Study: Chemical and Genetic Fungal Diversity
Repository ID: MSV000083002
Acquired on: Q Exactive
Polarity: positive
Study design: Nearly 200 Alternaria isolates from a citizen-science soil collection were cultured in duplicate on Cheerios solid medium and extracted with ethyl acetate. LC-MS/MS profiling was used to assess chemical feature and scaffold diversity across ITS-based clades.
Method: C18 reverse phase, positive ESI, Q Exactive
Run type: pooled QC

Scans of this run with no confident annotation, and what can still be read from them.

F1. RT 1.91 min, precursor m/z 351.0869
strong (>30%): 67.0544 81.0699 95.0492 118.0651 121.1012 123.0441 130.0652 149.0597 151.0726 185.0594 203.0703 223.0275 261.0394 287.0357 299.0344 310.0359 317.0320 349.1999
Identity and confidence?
Fragments with one fitting formula: 130.0652 C9H8N+, 123.0441 C7H7O2+, 121.1012 C9H13+, 118.0651 C8H8N+, 95.0492 C6H7O+, 81.0699 C6H9+, 67.0544 C5H7+. Possible markers: 130.0652 (indole methylene).

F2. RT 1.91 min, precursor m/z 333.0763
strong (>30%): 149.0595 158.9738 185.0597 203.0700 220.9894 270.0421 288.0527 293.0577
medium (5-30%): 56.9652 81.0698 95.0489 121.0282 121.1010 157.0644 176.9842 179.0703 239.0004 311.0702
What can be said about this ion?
Likely calcium adduct ion: CaC14H17N2O5+. (p = 0.67)

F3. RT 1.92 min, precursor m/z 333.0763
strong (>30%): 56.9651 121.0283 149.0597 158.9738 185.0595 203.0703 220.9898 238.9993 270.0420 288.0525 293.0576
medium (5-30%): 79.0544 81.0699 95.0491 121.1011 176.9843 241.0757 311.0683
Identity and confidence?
Likely calcium adduct ion: CaC14H17N2O5+. (p = 0.57)

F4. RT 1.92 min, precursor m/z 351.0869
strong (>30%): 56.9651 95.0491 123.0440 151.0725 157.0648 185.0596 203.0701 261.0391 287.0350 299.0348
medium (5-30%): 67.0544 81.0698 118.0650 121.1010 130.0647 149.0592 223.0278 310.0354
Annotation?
Fragments with one fitting formula: 130.0647 C9H8N+, 121.1010 C9H13+, 118.0650 C8H8N+, 81.0698 C6H9+, 67.0544 C5H7+. Possible markers: 130.0647 (indole methylene).

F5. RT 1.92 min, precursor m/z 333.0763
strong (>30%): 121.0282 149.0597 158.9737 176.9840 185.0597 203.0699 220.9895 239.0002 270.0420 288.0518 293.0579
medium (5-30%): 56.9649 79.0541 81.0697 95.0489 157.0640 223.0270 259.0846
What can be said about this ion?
Likely calcium adduct ion: CaC14H17N2O5+. (p = 0.58)

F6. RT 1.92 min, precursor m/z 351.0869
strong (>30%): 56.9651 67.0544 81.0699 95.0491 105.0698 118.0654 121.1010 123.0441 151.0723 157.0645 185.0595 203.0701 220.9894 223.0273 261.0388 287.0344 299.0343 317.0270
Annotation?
Fragments with one fitting formula: 123.0441 C7H7O2+, 121.1010 C9H13+, 118.0654 C8H8N+, 105.0698 C8H9+, 81.0699 C6H9+, 67.0544 C5H7+.

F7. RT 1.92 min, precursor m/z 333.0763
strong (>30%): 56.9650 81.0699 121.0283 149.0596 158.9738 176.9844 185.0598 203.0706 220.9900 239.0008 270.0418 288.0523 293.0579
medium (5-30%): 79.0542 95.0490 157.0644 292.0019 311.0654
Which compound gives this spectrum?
Likely calcium adduct ion: CaC14H17N2O5+. (p = 0.57)

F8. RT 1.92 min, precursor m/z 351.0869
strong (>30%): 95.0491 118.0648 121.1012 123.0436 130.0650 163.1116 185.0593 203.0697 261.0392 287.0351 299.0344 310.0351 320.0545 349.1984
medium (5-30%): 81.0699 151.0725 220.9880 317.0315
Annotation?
Fragments with one fitting formula: 130.0650 C9H8N+, 121.1012 C9H13+, 118.0648 C8H8N+, 81.0699 C6H9+. Possible markers: 130.0650 (indole methylene).

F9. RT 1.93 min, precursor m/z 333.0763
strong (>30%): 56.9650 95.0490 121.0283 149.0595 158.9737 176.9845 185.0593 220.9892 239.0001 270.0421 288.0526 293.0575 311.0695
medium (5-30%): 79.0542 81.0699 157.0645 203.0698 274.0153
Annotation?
Likely calcium adduct ion: CaC14H17N2O5+. (p = 0.57)

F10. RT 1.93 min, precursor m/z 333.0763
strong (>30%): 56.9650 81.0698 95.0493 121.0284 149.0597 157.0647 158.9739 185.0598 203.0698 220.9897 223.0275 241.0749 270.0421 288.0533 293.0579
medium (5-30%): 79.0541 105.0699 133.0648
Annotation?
Likely calcium adduct ion: CaC14H17N2O5+. (p = 0.67)

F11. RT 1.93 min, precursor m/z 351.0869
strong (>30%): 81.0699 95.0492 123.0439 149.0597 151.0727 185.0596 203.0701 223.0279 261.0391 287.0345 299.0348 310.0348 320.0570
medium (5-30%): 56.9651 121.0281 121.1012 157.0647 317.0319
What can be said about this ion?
Fragments with one fitting formula: 121.1012 C9H13+, 81.0699 C6H9+.

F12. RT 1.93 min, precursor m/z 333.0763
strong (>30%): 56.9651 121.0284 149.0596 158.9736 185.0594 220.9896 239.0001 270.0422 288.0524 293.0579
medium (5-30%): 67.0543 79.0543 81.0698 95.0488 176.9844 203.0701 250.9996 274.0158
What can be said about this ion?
Likely calcium adduct ion: CaC14H17N2O5+. (p = 0.57)

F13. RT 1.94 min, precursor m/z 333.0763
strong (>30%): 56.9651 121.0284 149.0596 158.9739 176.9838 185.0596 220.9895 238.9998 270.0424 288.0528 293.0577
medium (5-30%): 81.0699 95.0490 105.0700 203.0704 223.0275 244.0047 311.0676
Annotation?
Likely calcium adduct ion: CaC14H17N2O5+. (p = 0.57)

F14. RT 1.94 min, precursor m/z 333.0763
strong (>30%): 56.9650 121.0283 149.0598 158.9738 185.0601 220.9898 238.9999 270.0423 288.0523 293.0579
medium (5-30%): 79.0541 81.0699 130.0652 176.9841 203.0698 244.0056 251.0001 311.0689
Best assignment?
Likely calcium adduct ion: CaC14H17N2O5+. (p = 0.57)

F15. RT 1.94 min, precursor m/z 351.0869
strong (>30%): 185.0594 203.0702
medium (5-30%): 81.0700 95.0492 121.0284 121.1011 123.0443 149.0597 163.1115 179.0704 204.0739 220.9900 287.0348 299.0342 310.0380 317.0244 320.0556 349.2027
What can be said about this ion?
Fragments with one fitting formula: 123.0443 C7H7O2+, 121.1011 C9H13+, 95.0492 C6H7O+, 81.0700 C6H9+.

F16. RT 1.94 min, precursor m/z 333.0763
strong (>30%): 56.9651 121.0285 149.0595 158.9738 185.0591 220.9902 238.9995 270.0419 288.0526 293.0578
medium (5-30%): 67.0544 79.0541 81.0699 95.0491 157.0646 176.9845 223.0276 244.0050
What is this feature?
Likely calcium adduct ion: CaC14H17N2O5+. (p = 0.57)

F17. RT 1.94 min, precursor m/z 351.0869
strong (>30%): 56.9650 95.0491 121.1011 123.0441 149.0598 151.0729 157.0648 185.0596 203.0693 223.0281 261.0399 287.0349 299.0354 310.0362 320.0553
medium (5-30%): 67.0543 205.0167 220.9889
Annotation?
Fragments with one fitting formula: 123.0441 C7H7O2+, 121.1011 C9H13+, 67.0543 C5H7+.

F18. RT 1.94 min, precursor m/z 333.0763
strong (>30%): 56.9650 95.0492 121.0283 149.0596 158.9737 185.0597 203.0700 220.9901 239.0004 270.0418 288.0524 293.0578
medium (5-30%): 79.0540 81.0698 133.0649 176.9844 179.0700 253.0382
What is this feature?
Likely calcium adduct ion: CaC14H17N2O5+. (p = 0.57)

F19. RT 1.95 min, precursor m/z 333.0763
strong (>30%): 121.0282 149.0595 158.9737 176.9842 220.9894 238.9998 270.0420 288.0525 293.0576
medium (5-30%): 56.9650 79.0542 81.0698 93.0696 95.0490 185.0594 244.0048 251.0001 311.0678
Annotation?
Fragments with one fitting formula: 93.0696 C7H9+, 81.0698 C6H9+, 79.0542 C6H7+.

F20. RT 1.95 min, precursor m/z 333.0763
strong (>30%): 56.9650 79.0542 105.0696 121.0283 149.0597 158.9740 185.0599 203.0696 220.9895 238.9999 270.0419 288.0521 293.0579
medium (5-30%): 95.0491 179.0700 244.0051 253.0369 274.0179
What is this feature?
Likely calcium adduct ion: CaC14H17N2O5+. (p = 0.57)

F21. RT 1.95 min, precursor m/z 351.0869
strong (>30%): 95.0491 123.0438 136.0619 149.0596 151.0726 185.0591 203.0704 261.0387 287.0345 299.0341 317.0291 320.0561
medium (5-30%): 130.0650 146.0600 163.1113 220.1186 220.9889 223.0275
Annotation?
Fragments with one fitting formula: 130.0650 C9H8N+. Possible markers: 130.0650 (indole methylene).

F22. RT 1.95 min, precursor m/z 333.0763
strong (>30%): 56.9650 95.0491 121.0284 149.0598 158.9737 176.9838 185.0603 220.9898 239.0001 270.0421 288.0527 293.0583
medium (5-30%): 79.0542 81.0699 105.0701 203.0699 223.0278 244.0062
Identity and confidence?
Likely calcium adduct ion: CaC14H17N2O5+. (p = 0.57)

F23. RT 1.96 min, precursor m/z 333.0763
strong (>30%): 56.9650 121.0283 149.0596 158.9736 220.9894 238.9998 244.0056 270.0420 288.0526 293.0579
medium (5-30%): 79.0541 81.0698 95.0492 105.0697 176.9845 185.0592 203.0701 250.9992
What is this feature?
Likely calcium adduct ion: CaC14H17N2O5+. (p = 0.57)

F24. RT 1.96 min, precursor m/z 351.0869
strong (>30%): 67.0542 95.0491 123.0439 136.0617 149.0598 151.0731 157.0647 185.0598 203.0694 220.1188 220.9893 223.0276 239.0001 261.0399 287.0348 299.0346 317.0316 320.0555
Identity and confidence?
Fragments with one fitting formula: 67.0542 C5H7+.

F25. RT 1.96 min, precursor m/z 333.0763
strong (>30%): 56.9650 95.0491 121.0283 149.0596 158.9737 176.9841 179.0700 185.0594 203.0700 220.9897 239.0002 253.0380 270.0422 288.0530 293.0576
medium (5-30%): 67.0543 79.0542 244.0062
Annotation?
Likely calcium adduct ion: CaC14H17N2O5+. (p = 0.57)
